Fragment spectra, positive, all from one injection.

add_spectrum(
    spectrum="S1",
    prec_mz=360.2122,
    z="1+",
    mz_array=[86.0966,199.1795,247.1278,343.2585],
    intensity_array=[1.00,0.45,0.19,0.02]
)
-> C16H30N3O6+; most likely C16H29N3O6 as [M+H]+. No structure assigned. (p = 0.96). It comes off at 8.7 min.
Peak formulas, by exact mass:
86.0966 C5H12N+
199.1795 C11H23N2O+ (C5H7NO5 lost)
247.1278 C10H19N2O5+ (C6H11NO lost)
Candidates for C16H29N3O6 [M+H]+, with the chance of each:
0.11 Ile-Ile-Asp, CCC(C)C(N)C(=O)NC(C(=O)NC(CC(=O)O)C(=O)O)C(C)CC
0.09 Ile-Leu-Asp, CCC(C)C(N)C(=O)NC(CC(C)C)C(=O)NC(CC(=O)O)C(=O)O
0.08 Leu-Ile-Asp, CCC(C)C(NC(=O)C(N)CC(C)C)C(=O)NC(CC(=O)O)C(=O)O
0.06 Leu-Leu-Asp, CC(C)CC(N)C(=O)NC(CC(C)C)C(=O)NC(CC(=O)O)C(=O)O
0.66 something else

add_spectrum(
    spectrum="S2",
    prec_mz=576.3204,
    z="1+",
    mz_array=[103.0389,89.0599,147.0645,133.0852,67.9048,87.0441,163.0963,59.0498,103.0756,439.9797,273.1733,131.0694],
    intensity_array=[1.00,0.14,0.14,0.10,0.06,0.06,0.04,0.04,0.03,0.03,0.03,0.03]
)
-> C24H50NO14+; most likely C24H46O14 as [M+NH4]+. No structure assigned. (p = 0.82). It comes off at 10.5 min.
Peak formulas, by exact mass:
59.0498 C3H7O+
87.0441 C4H7O2+
89.0599 C4H9O2+
103.0389 C4H7O3+
133.0852 C6H13O3+
147.0645 C6H11O4+
163.0963 C7H15O4+
Candidates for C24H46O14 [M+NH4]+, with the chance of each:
0.27 COC(=O)CCOCCOCCOCCOCCOCCOCCOCCOCCOCCOCC(=O)O
0.14 O=CCOCCOCCOCCOCCOCCOCCOCCOCCOCCOCCOCC(=O)O
0.14 CC(=O)OCCOCCOCCOCCOCCOCCOCCOCCOCCOCCOCC(=O)O
0.04 COC(=O)COCCOCCOCCOCCOCCOCCOCCOCCOCCOCC(=O)OC
0.41 something else

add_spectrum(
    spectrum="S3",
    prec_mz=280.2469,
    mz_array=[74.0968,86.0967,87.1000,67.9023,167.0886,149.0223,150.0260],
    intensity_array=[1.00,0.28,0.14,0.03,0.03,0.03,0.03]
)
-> Small ions: 74.0968 C4H12N+. It comes off at 10.5 min.

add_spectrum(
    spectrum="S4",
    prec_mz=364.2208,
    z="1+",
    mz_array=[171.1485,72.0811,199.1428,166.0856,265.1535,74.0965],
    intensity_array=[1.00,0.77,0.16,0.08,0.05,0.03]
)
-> [M+H]+ of C19H29N3O4; probably Val-Val-Phe, CC(C)C(N)C(=O)NC(C(=O)NC(Cc1ccccc1)C(=O)O)C(C)C or a near isomer. Class: Polypeptides. (p = 0.75). It comes off at 10.5 min.
Peak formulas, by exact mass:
72.0811 C4H10N+
166.0856 C9H12NO2+ (C10H18N2O2 lost)
171.1485 C9H19N2O+ (C10H11NO3 lost)
265.1535 C14H21N2O3+ (C5H9NO lost)
Candidates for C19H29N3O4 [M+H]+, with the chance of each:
0.75 Val-Val-Phe, CC(C)C(N)C(=O)NC(C(=O)NC(Cc1ccccc1)C(=O)O)C(C)C
0.25 something else

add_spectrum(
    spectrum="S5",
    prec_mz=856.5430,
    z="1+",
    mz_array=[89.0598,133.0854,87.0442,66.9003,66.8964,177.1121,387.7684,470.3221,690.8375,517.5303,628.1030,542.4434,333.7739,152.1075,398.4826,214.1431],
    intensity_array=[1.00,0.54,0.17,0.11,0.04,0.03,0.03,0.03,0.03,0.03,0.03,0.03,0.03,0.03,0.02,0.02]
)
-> Tentative composition C38H82NO19+. Class: Organooxygen compounds. (p = 0.66). It comes off at 11.2 min.
Peak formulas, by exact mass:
87.0442 C4H7O2+
89.0598 C4H9O2+
133.0854 C6H13O3+
Candidates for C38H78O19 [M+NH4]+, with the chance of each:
0.08 CCC(CO)(COCCOCCOCCOCCOCCOCCOCCOCCO)COCCOCCOCCOCCOCCOCCOCCOCCO (in silico)
0.04 OCCOCCOCCOCCOCCOCCOCCOCCOCCCCOCCOCCOCCOCCOCCOCCOCCOCCOCCO
0.88 something else

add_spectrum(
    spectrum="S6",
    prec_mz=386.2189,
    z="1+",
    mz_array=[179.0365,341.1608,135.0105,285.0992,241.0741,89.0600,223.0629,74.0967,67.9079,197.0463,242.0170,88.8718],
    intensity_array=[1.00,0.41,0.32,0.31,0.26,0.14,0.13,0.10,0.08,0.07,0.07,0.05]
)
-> Small ions: 89.0600 C4H9O2+, 74.0967 C4H12N+. It comes off at 11.7 min.

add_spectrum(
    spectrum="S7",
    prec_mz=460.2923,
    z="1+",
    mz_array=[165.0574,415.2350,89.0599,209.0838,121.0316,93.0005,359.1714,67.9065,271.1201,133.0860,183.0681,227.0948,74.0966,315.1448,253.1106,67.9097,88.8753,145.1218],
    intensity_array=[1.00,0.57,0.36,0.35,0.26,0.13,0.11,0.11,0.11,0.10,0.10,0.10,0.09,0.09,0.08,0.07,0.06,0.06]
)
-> Neutral losses: C2H7N to 415.2350. Small ions: 145.1218 C8H17O2+, 133.0860 C6H13O3+, 89.0599 C4H9O2+, 74.0966 C4H12N+. Commonly read as 89.0599 (polyethylene glycol unit), though other structures fit. It comes off at 12.0 min.

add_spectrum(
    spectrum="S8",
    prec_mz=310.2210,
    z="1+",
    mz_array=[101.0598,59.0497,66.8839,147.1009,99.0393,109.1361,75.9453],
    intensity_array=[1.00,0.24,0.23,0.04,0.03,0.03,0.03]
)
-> Tentative composition C14H32NO6+. (p = 0.53). It comes off at 12.6 min.
Peak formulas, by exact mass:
59.0497 C3H7O+
101.0598 C5H9O2+
147.1009 C7H15O3+ (C7H17NO3 lost)

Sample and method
Sample origin: Aquimarina amphilecti
Acquired on: Q Exactive Plus
Study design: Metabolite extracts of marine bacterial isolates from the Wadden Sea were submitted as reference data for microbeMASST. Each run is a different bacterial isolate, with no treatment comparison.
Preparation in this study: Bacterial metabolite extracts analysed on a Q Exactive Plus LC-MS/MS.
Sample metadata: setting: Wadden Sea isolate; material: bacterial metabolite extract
Title: microbeMASST submission MPI Bremen
